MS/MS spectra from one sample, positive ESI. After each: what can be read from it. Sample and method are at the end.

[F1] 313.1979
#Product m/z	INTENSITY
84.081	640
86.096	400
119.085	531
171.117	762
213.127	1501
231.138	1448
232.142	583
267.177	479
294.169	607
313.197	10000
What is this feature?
Fragments with one fitting formula: 171.117 C13H15+, 119.085 C9H11+, 86.096 C5H12N+, 84.081 C5H10N+. RT 165 s.

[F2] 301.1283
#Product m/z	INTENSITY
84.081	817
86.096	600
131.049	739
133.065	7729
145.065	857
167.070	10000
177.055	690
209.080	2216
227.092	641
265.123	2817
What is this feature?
Ion formula probably C14H21O7+. This spectrum alone may not be enough to confirm it. RT 167 s.
Peak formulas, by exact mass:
  227.092 C11H15O5+ (loss of C3H6O2)
  209.080 C11H13O4+ (loss of C3H8O3)
  167.070 C9H11O3+
  145.065 C10H9O+
  133.065 C9H9O+
  131.049 C9H7O+

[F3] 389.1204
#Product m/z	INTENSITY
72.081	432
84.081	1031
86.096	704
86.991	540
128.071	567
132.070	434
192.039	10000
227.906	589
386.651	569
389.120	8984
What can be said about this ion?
Fragments with one fitting formula: 128.071 C6H10NO2+, 86.096 C5H12N+, 84.081 C5H10N+. RT 174 s.

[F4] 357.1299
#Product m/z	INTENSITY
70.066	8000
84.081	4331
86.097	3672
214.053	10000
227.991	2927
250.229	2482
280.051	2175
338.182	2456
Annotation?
Fragments with one fitting formula: 86.097 C5H12N+, 84.081 C5H10N+, 70.066 C4H8N+. Candidate ion formulas, none certain: C16H25N2O3S2+, score 0.12. RT 174 s.

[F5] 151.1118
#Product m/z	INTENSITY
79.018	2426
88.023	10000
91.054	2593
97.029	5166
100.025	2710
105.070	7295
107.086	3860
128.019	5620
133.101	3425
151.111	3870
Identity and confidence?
Composition C10H15O+; not identified further. RT 191 s.

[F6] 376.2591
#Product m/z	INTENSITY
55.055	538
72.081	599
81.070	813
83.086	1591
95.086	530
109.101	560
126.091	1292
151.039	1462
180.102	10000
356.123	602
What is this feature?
Ion formula probably C21H34N3O3+. RT 204 s.
Peak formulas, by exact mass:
  180.102 C10H14NO2+
  151.039 C8H7O3+
  126.091 C7H12NO+
  109.101 C8H13+
  95.086 C7H11+
  83.086 C6H11+
  81.070 C6H9+
  72.081 C4H10N+
  55.055 C4H7+

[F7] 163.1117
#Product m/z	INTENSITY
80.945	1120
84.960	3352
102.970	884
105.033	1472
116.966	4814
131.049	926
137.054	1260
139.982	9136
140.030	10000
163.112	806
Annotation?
Composition C11H15O+; not identified further. Possibly formed in the source. Some main peaks are unassigned, so the spectrum may be mixed. RT 211 s.

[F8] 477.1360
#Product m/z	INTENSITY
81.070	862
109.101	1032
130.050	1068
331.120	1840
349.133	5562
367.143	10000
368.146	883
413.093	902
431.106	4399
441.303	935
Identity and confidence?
Fragments with one fitting formula: 130.050 C5H8NO3+, 109.101 C8H13+, 81.070 C6H9+. RT 216 s.

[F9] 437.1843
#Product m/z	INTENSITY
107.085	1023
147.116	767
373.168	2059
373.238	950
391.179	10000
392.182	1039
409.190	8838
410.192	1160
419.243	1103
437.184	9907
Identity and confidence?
Neutral losses: CO to 409.190, CH2O2 to 391.179, CH2O2 + H2O to 373.168. Fragments with one fitting formula: 147.116 C11H15+, 107.085 C8H11+. RT 219 s.

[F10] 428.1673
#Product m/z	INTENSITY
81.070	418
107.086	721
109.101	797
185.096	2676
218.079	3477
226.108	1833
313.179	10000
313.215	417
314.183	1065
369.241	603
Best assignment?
Fragments with one fitting formula: 109.101 C8H13+, 107.086 C8H11+. Candidate ion formulas, none certain: C19H30N3O4S2+, score 0.38; C21H27NNaO7+, score 0.10. RT 219 s.

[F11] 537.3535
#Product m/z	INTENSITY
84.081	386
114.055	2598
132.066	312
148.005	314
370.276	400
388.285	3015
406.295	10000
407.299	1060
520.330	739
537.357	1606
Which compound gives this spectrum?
Candidate ion formulas, none certain: C29H49N2O7+, score 0.87. If C29H49N2O7+: assigned ions: 406.295 C24H40NO4+, 388.285 C24H38NO3+, 370.276 C24H36NO2+, 114.055 C5H8NO2+. RT 225 s.

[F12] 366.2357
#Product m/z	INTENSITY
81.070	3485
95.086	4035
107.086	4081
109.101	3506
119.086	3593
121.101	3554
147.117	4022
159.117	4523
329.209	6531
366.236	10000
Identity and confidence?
Composition C21H33O5+; not identified further. What was isolated is the M+1 isotope of that ion. RT 243 s.

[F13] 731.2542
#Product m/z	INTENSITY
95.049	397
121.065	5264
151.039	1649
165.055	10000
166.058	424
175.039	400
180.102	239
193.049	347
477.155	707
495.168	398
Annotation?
Ion formula probably C36H43O16+. RT 249 s.
Peak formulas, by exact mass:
  477.155 C27H25O8+
  175.039 C10H7O3+
  165.055 C9H9O3+
  151.039 C8H7O3+
  121.065 C8H9O+

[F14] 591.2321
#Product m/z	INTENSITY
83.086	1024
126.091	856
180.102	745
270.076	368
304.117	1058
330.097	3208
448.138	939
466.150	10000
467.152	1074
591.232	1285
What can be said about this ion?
Fragments with one fitting formula: 126.091 C7H12NO+, 83.086 C6H11+. RT 275 s.

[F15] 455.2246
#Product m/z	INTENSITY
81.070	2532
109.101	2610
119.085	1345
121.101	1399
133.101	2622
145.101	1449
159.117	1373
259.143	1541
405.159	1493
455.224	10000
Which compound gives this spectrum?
Fragments with one fitting formula: 159.117 C12H15+, 145.101 C11H13+, 133.101 C10H13+, 121.101 C9H13+, 119.085 C9H11+, 109.101 C8H13+, 81.070 C6H9+. Candidate ion formulas, none certain: C27H35O4S+, score 0.13. RT 279 s.

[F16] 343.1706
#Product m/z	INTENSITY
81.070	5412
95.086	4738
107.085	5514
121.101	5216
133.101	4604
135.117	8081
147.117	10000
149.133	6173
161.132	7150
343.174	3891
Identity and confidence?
Ion formula probably C21H27O2S+. RT 281 s.
Peak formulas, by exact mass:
  343.174 C21H27O2S+ precursor
  161.132 C12H17+
  149.133 C11H17+
  147.117 C11H15+
  135.117 C10H15+
  133.101 C10H13+
  121.101 C9H13+
  107.085 C8H11+
  95.086 C7H11+
  81.070 C6H9+

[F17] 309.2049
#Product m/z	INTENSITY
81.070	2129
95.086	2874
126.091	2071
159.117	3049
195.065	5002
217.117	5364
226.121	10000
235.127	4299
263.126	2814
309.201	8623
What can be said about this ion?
Ion formula probably C18H29O4+. RT 282 s.

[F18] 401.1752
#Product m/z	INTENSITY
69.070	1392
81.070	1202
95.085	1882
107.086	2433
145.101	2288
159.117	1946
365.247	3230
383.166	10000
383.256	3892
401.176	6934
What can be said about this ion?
Neutral losses: H2O to 383.166. Fragments with one fitting formula: 159.117 C12H15+, 145.101 C11H13+, 107.086 C8H11+, 95.085 C7H11+, 81.070 C6H9+, 69.070 C5H9+. RT 291 s.

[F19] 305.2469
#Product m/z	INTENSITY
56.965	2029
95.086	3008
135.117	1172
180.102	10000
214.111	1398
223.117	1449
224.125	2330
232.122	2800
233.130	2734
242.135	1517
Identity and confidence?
Ion formula probably C20H33O2+. Some main peaks are unassigned, so the spectrum may be mixed. RT 304 s.

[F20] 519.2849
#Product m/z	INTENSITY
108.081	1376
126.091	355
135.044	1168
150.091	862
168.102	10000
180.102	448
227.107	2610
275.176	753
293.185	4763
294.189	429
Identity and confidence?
Fragments with one fitting formula: 108.081 C7H10N+. Candidate ion formulas, none certain: C31H39N2O5+, score 0.43. RT 309 s.

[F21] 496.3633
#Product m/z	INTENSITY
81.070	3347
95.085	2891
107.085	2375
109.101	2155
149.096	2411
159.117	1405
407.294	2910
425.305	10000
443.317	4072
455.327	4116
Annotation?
Likely formula C28H46O6 ([M+NH4]+, ion C28H50NO6+). Class: Steroids and steroid derivatives. RT 314 s.
Structure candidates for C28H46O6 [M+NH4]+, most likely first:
  CC(CC=CC(CO)CC(=O)O)C1CCC2C3C(O)CC4CC(O)CCC4(C)C3CC(O)C12C, p=0.09
  CC(CCC(=O)O)C1CCC2C3C(CC(O)C12C)C1(C)CCC(O)CC1CC3(O)C(C)(C)C=O, p=0.05
  CCC1C(O)C2C(CC(O)C3(C)C(C(C)CC4(C(=O)O)CC4O)CCC23)C2(C)CCC(O)CC12, p=0.04
  not listed, p=0.82
Peak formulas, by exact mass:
  443.317 C28H43O4+ (loss of 2 H2O + NH3)
  425.305 C28H41O3+ (loss of H9NO3)
  407.294 C28H39O2+ (loss of H11NO4)
  159.117 C12H15+
  149.096 C10H13O+
  109.101 C8H13+
  107.085 C8H11+
  95.085 C7H11+
  81.070 C6H9+

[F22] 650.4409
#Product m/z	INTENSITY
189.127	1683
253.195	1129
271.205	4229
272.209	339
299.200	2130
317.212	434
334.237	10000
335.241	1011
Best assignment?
Candidate ion formulas, none certain: C40H60NO6+, score 0.69. If C40H60NO6+: peaks explained: 334.237 C20H32NO3+, 317.212 C20H29O3+, 299.200 C20H27O2+, 271.205 C19H27O+, 253.195 C19H25+, 189.127 C13H17O+. RT 315 s.

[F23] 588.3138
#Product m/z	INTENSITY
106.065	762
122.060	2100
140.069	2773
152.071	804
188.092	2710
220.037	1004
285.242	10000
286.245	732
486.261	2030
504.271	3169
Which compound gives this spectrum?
Ion formula probably C25H51NO12P+. Class: Glycerophospholipids. RT 326 s.
Peak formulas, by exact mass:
  504.271 C24H43NO8P+ (loss of CH8O4)
  486.261 C24H41NO7P+
  285.242 C17H33O3+
  220.037 C7H11NO5P+
  188.092 C8H14NO4+
  152.071 C8H10NO2+
  122.060 C7H8NO+
  106.065 C7H8N+

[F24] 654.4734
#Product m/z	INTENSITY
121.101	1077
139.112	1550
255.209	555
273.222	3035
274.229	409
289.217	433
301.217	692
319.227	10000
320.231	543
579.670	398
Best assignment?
Ion formula probably C40H64NO6+. RT 338 s.
Peak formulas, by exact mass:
  319.227 C20H31O3+
  301.217 C20H29O2+
  289.217 C19H29O2+
  273.222 C19H29O+
  139.112 C9H15O+
  121.101 C9H13+

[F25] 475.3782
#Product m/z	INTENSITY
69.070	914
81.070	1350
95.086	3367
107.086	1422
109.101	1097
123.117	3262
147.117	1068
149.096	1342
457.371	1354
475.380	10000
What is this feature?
Composition C30H51O4+; not identified further. A better scan would help confirm this. RT 354 s.
Peak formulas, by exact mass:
  475.380 C30H51O4+ precursor
  149.096 C10H13O+
  147.117 C11H15+
  123.117 C9H15+
  109.101 C8H13+
  107.086 C8H11+
  95.086 C7H11+
  81.070 C6H9+
  69.070 C5H9+

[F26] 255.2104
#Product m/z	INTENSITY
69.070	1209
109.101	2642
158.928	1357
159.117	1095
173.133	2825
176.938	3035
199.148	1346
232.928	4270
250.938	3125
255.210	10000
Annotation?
Composition C19H27+; not identified further. A better scan would help confirm this. RT 370 s.

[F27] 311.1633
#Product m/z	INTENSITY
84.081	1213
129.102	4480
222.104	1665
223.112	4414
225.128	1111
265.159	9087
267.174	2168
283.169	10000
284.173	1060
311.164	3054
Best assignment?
Neutral losses: CO to 283.169, CO2 to 267.174, CH2O2 to 265.159. Fragments with one fitting formula: 129.102 C6H13N2O+, 84.081 C5H10N+. RT 374 s.

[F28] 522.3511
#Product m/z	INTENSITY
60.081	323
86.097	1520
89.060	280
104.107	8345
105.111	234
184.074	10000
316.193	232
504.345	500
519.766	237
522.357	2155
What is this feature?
Fragments with one fitting formula: 104.107 C5H14NO+, 86.097 C5H12N+. RT 387 s.

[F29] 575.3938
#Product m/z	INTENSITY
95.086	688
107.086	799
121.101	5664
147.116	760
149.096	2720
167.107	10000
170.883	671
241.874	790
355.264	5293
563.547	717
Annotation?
Ion formula probably C34H55O7+. RT 390 s.
Peak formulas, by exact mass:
  355.264 C24H35O2+
  167.107 C10H15O2+
  149.096 C10H13O+
  121.101 C9H13+
  107.086 C8H11+
  95.086 C7H11+

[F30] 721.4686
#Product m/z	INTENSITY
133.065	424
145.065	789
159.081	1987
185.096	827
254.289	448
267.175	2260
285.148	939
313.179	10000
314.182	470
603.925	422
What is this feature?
Ion formula probably C44H65O8+. RT 391 s.
Peak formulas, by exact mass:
  313.179 C20H25O3+
  285.148 C18H21O3+
  267.175 C19H23O+
  185.096 C13H13O+
  159.081 C11H11O+
  145.065 C10H9O+
  133.065 C9H9O+

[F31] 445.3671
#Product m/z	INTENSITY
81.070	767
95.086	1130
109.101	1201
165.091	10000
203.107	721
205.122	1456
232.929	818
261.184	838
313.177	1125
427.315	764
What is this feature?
Likely formula C29H48O3 ([M+H]+, ion C29H49O3+). Class: Prenol lipids. RT 405 s.
Structure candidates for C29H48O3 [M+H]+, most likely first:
  Cc1c(C)c2c(c(C)c1O)CC(=O)C(C)(CCCC(C)CCCC(C)CCCC(C)C)O2, p=0.13
  Cc1c(C)c2c(c(C)c1O)CCC(C)(CCCC(C)CCCC(C)CCCC1(C)CO1)O2 (in silico), p=0.03
  not listed, p=0.84
Peak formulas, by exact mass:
  261.184 C17H25O2+
  205.122 C13H17O2+
  203.107 C13H15O2+
  165.091 C10H13O2+
  109.101 C8H13+
  95.086 C7H11+
  81.070 C6H9+

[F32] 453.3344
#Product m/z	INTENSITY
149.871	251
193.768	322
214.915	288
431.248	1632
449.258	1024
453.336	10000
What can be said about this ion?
Ion formula probably C28H46NaO3+. Another ion of the same compound would help confirm this. RT 408 s.

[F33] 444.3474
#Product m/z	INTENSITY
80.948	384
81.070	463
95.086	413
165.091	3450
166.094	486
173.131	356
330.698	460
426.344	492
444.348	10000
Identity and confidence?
Composition C28H46NO3+; not identified further. A better scan would help confirm this. RT 432 s.
Peak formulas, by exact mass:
  444.348 C28H46NO3+ precursor
  165.091 C10H13O2+
  95.086 C7H11+
  81.070 C6H9+

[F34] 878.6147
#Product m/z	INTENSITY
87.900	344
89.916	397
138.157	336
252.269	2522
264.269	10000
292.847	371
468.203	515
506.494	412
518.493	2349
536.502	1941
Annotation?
Tentatively the lipid Hex2Cer 34:1;O3 (C46H87NO14, [M+H]+). RT 541 s.
Peak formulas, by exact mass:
  536.502 C34H66NO3+
  518.493 C34H64NO2+
  506.494 C33H64NO2+
  264.269 C18H34N+
  252.269 C17H34N+

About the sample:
Source: Rattus norvegicus
MS platform: maXis
Preparation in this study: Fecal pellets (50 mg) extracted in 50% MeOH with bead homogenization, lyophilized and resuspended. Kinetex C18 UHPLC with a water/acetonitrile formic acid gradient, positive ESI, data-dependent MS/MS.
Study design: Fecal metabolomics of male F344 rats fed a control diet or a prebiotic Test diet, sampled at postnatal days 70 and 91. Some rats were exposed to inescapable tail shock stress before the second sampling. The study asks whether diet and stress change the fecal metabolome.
Material: feces
Method: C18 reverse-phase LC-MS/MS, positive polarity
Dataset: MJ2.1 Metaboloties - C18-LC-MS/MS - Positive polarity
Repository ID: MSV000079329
